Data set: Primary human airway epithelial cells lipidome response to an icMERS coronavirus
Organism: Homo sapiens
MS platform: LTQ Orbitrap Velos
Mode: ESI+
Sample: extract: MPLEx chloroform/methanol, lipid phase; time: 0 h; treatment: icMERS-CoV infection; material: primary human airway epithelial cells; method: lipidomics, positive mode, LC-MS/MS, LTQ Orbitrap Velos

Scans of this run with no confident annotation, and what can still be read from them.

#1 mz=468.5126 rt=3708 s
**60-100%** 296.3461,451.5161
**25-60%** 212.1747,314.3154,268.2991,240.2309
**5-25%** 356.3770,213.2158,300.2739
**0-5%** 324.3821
Tentative composition C31H66NO+. Much of the strong signal is not assigned to this ion.

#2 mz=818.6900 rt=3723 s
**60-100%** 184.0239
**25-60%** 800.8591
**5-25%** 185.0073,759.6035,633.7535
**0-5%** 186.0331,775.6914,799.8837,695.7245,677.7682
Tentative composition C50H92NO7+. A better scan would help confirm this. Confidence 0.54.
Annotated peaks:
- 184.0239 = C7H6NO5+
- 185.0073 = C7H5O6+

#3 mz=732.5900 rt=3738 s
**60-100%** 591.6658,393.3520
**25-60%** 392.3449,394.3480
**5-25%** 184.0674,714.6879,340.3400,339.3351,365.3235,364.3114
Tentative composition C41H83NO7P+. Much of the strong signal is not assigned to this ion.

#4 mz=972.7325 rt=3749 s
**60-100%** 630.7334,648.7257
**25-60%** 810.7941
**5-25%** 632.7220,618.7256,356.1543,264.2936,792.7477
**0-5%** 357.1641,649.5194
The ion is C54H102NO13+. A better scan would help confirm this.

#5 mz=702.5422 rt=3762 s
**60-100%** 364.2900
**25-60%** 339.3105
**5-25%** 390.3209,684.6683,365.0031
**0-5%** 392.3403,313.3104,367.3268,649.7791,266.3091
A weak lead: PE 34:0, C39H78NO8P, [M+H-H2O]+. Confidence 0.62.

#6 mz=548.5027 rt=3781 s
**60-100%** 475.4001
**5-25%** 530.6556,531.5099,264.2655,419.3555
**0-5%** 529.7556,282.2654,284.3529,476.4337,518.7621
Tentative composition C35H66NO3+. A better scan would help confirm this.

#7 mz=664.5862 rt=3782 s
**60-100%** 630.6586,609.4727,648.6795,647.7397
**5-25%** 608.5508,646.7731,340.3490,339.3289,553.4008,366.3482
Tentative composition C39H79NNaO5+. This ion alone may not settle the call. Much of the strong signal is not assigned to this ion.

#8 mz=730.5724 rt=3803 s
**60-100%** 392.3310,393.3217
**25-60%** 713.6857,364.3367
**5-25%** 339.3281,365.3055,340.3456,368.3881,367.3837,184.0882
Tentative composition C41H81NO7P+.

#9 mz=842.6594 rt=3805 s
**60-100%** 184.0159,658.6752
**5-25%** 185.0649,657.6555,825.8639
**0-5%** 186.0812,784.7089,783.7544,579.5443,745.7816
Ion C48H93NO8P+, likely [M+H]+ of C48H92NO8P; structure open. A better scan would help confirm this. Confidence 0.89.
Annotated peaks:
- 184.0159 = C7H7NO3P+
- 657.6555 = C45H85O2+ (loss of C3H8NO6P)

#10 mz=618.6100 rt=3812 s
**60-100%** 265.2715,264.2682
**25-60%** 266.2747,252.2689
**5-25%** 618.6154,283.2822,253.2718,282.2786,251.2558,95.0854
By mass alone: 95.0854 C7H11+. No formula scored well. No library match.

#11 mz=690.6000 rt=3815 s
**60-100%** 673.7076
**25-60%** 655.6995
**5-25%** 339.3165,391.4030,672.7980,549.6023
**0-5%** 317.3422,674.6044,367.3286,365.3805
The ion is C43H80NO5+. A better scan would help confirm this. Much of the strong signal is not assigned to this ion.

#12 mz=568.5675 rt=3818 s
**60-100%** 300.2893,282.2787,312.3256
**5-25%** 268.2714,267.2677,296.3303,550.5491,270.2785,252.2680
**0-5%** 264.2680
Likely the lipid Cer 36:0;O2 (C36H73NO3, [M+H]+). Confidence 0.78.
Annotated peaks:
- 252.2680 = C17H34N+
- 264.2680 = C18H34N+
- 267.2677 = C18H35O+
- 270.2785 = C17H36NO+
- 282.2787 = C18H36NO+
- 296.3303 = C20H42N+
- 300.2893 = C18H38NO2+
- 312.3256 = C20H42NO+

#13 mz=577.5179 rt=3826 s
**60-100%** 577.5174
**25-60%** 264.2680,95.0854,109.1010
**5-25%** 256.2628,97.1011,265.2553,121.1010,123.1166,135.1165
The ion is C37H69O4+. Class: Glycerolipids. Confidence 0.96.
Annotated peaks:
- 95.0854 = C7H11+
- 97.1011 = C7H13+
- 109.1010 = C8H13+
- 121.1010 = C9H13+
- 123.1166 = C9H15+
- 135.1165 = C10H15+
- 577.5174 = C37H69O4+ (precursor)

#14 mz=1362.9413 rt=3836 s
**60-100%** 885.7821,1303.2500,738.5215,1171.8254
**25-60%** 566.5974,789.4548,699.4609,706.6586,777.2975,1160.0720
Tentative composition C73H138NO17P2+. Much of the strong signal is not assigned to this ion.

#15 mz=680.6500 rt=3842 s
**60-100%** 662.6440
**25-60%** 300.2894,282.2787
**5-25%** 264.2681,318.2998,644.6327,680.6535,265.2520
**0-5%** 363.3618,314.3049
A weak lead: Cer 43:1;O3, C43H85NO4, [M+H]+. Confidence 0.53.
Annotated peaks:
- 264.2681 = C18H34N+
- 265.2520 = C18H33O+
- 282.2787 = C18H36NO+
- 300.2894 = C18H38NO2+
- 318.2998 = C18H40NO3+
- 644.6327 = C43H82NO2+ (loss of 2 H2O)
- 662.6440 = C43H84NO3+ (loss of H2O)
- 680.6535 = C43H86NO4+ (precursor)

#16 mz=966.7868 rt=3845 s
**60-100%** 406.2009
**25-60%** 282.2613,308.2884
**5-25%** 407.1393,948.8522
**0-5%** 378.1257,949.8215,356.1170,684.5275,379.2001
Tentative composition C57H109NO8P+.

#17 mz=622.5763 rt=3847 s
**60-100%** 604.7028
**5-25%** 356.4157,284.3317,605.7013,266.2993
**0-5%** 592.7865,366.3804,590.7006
Tentative composition C39H76NO4+. This ion alone may not settle the call.

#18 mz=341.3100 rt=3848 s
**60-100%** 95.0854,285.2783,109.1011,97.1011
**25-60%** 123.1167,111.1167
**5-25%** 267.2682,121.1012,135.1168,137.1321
By mass alone: 137.1321 C10H17+, 135.1168 C10H15+, 123.1167 C9H15+, 121.1012 C9H13+, 111.1167 C8H15+, 109.1011 C8H13+, 97.1011 C7H13+, 95.0854 C7H11+. No formula scored well. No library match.

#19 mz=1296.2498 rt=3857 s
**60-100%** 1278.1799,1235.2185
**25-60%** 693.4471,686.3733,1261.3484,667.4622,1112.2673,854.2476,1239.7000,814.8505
Tentative composition C84H163N2O6+. This ion alone may not settle the call. Much of the strong signal is not assigned to this ion.

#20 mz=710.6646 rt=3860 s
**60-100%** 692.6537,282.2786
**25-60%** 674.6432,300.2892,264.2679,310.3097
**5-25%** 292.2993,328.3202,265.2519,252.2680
A weak lead: Cer 44:1;O4, C44H87NO5, [M+H]+. Confidence 0.57.
Annotated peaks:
- 252.2680 = C17H34N+
- 264.2679 = C18H34N+
- 265.2519 = C18H33O+
- 282.2786 = C18H36NO+
- 292.2993 = C20H38N+
- 300.2892 = C18H38NO2+
- 310.3097 = C20H40NO+
- 328.3202 = C20H42NO2+
- 674.6432 = C44H84NO3+ (loss of 2 H2O)
- 692.6537 = C44H86NO4+ (loss of H2O)

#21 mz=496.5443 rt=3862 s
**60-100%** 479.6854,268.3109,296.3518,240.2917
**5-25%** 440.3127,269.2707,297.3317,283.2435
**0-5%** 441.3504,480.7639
Tentative composition C33H70NO+. Much of the strong signal is not assigned to this ion.

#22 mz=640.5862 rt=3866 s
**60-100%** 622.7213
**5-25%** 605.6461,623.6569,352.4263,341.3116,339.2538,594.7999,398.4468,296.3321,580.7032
Tentative composition C39H78NO5+. Much of the strong signal is not assigned to this ion.

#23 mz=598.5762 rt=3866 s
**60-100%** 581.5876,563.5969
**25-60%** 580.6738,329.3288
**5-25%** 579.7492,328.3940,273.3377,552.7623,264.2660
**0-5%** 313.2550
Tentative composition C37H76NO4+.

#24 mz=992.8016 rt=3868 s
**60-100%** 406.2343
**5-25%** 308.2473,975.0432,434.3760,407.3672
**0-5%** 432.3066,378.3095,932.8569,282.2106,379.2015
Tentative composition C59H111NO8P+. Confidence 0.58.
Annotated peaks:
- 406.2343 = C19H37NO6P+
- 407.3672 = C30H47+

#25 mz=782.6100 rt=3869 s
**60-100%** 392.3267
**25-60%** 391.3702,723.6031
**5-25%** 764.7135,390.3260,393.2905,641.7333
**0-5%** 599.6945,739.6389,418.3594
Tentative composition C45H85NO7P+. A better scan would help confirm this. Confidence 0.75.
Annotated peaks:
- 392.3267 = C21H47NO3P+
- 723.6031 = C44H84O5P+ (loss of CHNO2)

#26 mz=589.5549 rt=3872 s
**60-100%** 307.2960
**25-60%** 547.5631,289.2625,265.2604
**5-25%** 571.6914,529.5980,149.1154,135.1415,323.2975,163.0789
Tentative composition C39H73O3+. Much of the strong signal is not assigned to this ion.

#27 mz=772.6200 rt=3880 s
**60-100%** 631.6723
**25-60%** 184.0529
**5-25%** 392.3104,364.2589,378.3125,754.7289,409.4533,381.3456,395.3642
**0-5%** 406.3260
Tentative composition C44H87NO7P+.

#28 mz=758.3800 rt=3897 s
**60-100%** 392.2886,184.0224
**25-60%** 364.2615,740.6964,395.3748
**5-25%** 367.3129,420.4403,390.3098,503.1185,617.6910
Tentative composition C38H56N5O9S+. Confidence 0.56.
Chance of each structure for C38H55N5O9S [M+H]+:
- Vaniprevir, CCC1CC1(NC(=O)C1CC2CN1C(=O)C(C(C)(C)C)N=C(O)OCC(C)(C)CCCCc1cccc3c1CN(C3)C(=O)O2)C(=O)NS(=O)(=O)C1CC1: 47%
- none of these: 53%
Annotated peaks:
- 367.3129 = C22H43N2S+
- 390.3098 = C23H40N3O2+
- 395.3748 = C23H47N4O+

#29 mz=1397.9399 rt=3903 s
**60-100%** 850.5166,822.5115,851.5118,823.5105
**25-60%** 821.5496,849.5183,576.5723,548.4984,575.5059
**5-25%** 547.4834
Tentative composition C75H138NaO17P2+. What was isolated is the M+2 isotope of that ion.

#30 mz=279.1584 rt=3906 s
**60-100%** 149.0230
Ion C16H23O4+, likely [M+H]+ of C16H22O4; structure open. Class: Benzene and substituted derivatives. A better scan would help confirm this. Confidence 0.74.
Chance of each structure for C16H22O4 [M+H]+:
- Dibutyl phthalate, CCCCOC(=O)c1ccccc1C(=O)OCCCC: 24%
- Diisobutyl phthalate, CC(C)COC(=O)c1ccccc1C(=O)OCC(C)C: 5%
- Octyl hydrogen phthalate, CCCCCCCCOC(=O)c1ccccc1C(=O)O: 4%
- none of these: 67%
Annotated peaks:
- 149.0230 = C8H5O3+ (loss of C8H18O)
